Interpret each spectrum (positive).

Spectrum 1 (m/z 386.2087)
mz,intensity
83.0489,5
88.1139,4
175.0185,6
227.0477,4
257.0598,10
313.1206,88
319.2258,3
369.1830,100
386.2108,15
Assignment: Main product ions: 369.1830 C19H30O5P+, 313.1206 C15H22O5P+, 227.0477 C10H12O4P+, 83.0489 C5H7O+. Best ion formula, uncertain: C19H33NO5P+. RT 0.8 min.

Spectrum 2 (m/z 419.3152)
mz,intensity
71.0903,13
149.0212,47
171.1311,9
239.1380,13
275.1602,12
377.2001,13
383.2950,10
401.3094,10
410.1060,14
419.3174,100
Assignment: Best ion formula, uncertain: C26H43O4+. RT 1.0 min.

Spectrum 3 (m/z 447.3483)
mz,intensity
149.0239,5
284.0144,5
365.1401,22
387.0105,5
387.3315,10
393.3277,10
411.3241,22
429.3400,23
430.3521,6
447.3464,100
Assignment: Assigned ions: 411.3241 C28H43O2+, 149.0239 C8H5O3+. Best ion formula, uncertain: C28H47O4+. RT 1.0 min.

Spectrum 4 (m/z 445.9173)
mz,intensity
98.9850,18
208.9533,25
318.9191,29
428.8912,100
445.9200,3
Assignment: Fragments: 428.8912 C9H16Cl6O4P+, 208.9533 C3H8Cl2O4P+. Likely Tris(1,3-dichloro-2-propyl) phosphate, O=P(OC(CCl)CCl)(OC(CCl)CCl)OC(CCl)CCl (C9H15Cl6O4P, [M+NH4]+). Likely class: Organic phosphoric acids and derivatives. RT 0.8 min.
Chance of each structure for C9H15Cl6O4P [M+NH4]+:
Tris(1,3-dichloro-2-propyl) phosphate, O=P(OC(CCl)CCl)(OC(CCl)CCl)OC(CCl)CCl (0.74)
tris(2,3-dichloropropyl) phosphate, O=P(OCC(Cl)CCl)(OCC(Cl)CCl)OCC(Cl)CCl (0.07)
something else (0.19)

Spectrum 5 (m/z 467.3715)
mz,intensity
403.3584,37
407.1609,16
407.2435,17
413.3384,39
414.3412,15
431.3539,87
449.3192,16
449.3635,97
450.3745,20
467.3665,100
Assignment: Precursor loses H2O to 449.3635, 3 H2O to 413.3384. RT 0.8 min.

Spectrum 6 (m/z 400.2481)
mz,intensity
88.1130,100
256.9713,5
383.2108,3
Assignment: Candidate ion formulas, none certain: C24H34NO4+, score 0.50. Small ions: 88.1130 C5H14N+. RT 1.0 min.

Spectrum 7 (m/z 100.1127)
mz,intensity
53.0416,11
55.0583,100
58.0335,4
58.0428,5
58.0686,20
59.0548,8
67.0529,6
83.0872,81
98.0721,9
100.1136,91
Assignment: The ion is C6H14N+. RT 1.0 min.

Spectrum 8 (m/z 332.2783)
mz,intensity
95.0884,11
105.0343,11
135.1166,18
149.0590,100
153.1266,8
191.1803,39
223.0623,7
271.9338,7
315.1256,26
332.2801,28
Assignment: Best ion formula, uncertain: C18H38NO4+. This scan alone may not settle the call. RT 0.8 min.

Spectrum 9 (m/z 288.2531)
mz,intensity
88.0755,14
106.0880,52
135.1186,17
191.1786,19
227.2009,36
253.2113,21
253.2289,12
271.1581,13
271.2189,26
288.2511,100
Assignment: Small ions: 88.0755 C4H10NO+. RT 0.9 min.

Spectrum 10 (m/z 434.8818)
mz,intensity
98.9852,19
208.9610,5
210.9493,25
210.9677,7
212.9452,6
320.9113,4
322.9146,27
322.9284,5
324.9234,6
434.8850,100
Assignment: Reads as inorganic or metal-containing ion. RT 0.8 min.

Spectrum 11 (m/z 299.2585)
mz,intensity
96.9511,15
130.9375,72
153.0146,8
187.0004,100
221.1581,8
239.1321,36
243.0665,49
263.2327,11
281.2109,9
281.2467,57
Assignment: The ion is C18H35O3+. This scan alone may not settle the call. Much of the strong signal is not assigned to this ion. RT 0.9 min.

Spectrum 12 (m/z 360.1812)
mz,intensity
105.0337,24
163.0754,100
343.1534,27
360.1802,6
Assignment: Peaks explained: 343.1534 C20H23O5+, 163.0754 C10H11O2+, 105.0337 C7H5O+. Tentatively Di(propylene glycol) dibenzoate, CC(COCC(C)OC(=O)c1ccccc1)OC(=O)c1ccccc1 or a related isomer (C20H22O5, [M+NH4]+). RT 0.9 min.
Chance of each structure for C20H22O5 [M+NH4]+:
Di(propylene glycol) dibenzoate, CC(COCC(C)OC(=O)c1ccccc1)OC(=O)c1ccccc1 (0.40)
3-(3-benzoyloxypropoxy)propyl benzoate, O=C(OCCCOCCCOC(=O)c1ccccc1)c1ccccc1 (0.08)
2-(2-benzoyloxypropoxy)propyl benzoate, CC(COC(=O)c1ccccc1)OCC(C)OC(=O)c1ccccc1 (0.04)
2-(1-benzoyloxypropan-2-yloxy)propyl benzoate, CC(COC(=O)c1ccccc1)OC(C)COC(=O)c1ccccc1 (0.03)
something else (0.45)

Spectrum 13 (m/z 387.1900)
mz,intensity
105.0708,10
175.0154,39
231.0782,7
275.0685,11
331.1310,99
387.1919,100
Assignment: Best ion formula, uncertain: C21H27N2O5+. This scan alone may not settle the call. RT 0.7 min.

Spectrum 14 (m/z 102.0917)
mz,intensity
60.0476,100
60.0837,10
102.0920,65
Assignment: Best ion formula, uncertain: C5H12NO+. Much of the strong signal is not assigned to this ion. RT 1.0 min.

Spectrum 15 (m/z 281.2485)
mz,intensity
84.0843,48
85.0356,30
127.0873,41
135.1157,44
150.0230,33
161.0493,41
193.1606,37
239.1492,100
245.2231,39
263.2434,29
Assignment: No annotation. RT 0.8 min.

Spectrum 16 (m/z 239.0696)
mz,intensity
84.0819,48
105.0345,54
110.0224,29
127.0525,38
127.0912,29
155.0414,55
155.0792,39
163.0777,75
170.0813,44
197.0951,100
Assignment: Small ions: 84.0819 C5H10N+. RT 1.0 min.

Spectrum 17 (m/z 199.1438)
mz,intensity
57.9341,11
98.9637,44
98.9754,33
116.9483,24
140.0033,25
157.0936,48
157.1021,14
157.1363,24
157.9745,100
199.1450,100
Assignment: Not annotated. RT 0.9 min.

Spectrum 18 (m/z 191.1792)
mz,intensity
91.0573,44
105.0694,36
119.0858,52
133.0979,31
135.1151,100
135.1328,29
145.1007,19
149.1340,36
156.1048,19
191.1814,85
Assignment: Small ions: 119.0858 C9H11+, 105.0694 C8H9+. RT 0.8 min.

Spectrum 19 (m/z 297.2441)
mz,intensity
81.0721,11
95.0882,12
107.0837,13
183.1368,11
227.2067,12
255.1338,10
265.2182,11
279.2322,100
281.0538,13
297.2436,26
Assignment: Fragment formulas: 279.2322 C18H31O2+, 265.2182 C17H29O2+. Best ion formula, uncertain: C18H33O3+. RT 0.8 min.

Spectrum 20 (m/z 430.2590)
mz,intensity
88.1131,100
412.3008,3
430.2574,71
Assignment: Candidate ion formulas, none certain: C25H36NO5+, score 0.27. Small ions: 88.1131 C5H14N+. RT 0.9 min.

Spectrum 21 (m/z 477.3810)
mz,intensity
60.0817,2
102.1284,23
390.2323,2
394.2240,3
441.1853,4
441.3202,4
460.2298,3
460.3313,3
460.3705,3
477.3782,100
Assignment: Small ions: 102.1284 C6H16N+, 60.0817 C3H10N+. RT 0.7 min.

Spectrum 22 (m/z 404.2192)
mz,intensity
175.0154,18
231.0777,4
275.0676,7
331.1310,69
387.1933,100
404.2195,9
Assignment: Reads as metal adduct ion. RT 0.8 min.

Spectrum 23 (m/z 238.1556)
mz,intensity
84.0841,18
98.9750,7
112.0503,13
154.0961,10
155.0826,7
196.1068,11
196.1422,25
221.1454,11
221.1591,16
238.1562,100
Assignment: Best ion formula, uncertain: C12H20N3O2+. This scan alone may not settle the call. RT 1.0 min.

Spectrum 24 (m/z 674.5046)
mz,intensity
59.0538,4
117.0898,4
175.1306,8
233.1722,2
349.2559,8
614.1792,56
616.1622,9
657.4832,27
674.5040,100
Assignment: Best ion formula, uncertain: C33H72NO12+. RT 0.8 min.

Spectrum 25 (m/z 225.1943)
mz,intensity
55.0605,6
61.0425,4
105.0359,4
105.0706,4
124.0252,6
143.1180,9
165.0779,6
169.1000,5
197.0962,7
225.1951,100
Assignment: Unassigned. RT 0.7 min.

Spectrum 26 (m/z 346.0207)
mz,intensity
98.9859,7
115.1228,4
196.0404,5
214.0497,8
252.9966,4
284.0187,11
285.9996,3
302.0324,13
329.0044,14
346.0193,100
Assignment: Reads as metal adduct ion. RT 0.9 min.

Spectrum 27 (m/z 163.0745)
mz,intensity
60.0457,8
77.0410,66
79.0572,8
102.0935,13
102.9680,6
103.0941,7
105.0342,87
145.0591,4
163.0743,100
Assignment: C10H11O2+; most likely C10H10O2 as [M+H]+. No structure assigned. This scan alone may not settle the call. RT 0.9 min.
Chance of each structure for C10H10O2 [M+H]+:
[6-(2-methoxyethenyl)cyclohexa-2,4-dien-1-ylidene]methanone, COC=CC1C=CC=CC1=C=O (0.10)
1-(7-methoxycyclohepta-1,3,4,6-tetraen-1-yl)ethanone, COC1=CC=C=CC=C1C(C)=O (0.09)
Benzoylacetone, CC(=O)CC(=O)c1ccccc1 (0.07)
cyclopropyl benzoate, O=C(OC1CC1)c1ccccc1 (0.03)
something else (0.71)

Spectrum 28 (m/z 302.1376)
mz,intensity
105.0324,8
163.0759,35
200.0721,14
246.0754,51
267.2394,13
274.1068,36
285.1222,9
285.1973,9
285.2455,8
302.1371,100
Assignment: Candidate ion formulas, none certain: C17H20NO4+, score 0.52. Top candidate: [M+H]+ of C17H19NO4. Assuming C17H20NO4+: fragments: 274.1068 C15H16NO4+, 246.0754 C13H12NO4+, 200.0721 C12H10NO2+, 163.0759 C10H11O2+. Precursor loses C2H4 to 274.1068, C4H8 to 246.0754. RT 0.8 min.

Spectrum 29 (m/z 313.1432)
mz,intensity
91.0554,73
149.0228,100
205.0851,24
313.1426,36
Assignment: Peaks explained: 205.0851 C12H13O3+, 149.0228 C8H5O3+, 91.0554 C7H7+. Likely Benzyl butyl phthalate, CCCCOC(=O)c1ccccc1C(=O)OCc1ccccc1 or a close isomer (C19H20O4, [M+H]+). Likely class: Benzene and substituted derivatives. RT 1.0 min.
Chance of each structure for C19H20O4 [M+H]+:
Benzyl butyl phthalate, CCCCOC(=O)c1ccccc1C(=O)OCc1ccccc1 (0.45)
something else (0.55)

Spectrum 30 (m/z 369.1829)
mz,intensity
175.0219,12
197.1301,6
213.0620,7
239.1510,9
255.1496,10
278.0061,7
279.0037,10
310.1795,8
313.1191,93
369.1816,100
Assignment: Best ion formula, uncertain: C21H25N2O4+. This scan alone may not settle the call. RT 0.8 min.

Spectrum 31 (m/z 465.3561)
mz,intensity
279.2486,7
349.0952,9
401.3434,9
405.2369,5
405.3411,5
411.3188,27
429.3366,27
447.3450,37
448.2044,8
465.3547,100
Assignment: Assigned ions: 447.3450 C28H47O4+, 429.3366 C28H45O3+, 401.3434 C27H45O2+. Best ion formula, uncertain: C28H49O5+. RT 0.9 min.

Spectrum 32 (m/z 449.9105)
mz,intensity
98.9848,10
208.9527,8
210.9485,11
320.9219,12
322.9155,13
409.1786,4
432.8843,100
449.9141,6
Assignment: Reads as inorganic or metal-containing ion. RT 0.8 min.

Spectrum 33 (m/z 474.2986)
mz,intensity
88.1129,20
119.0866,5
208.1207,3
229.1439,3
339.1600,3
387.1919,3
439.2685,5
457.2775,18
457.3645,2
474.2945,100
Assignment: Small ions: 119.0866 C9H11+, 88.1129 C5H14N+. RT 0.8 min.

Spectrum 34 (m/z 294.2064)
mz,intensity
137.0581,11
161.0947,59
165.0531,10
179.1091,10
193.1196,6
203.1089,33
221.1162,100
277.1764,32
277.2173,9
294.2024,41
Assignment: The ion is C17H28NO3+. This scan alone may not settle the call. RT 0.9 min.

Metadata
Organism or sample type: Homo sapiens
Study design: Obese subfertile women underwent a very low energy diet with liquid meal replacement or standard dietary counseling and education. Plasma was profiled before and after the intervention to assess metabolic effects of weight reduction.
Sample: material: plasma
Dataset: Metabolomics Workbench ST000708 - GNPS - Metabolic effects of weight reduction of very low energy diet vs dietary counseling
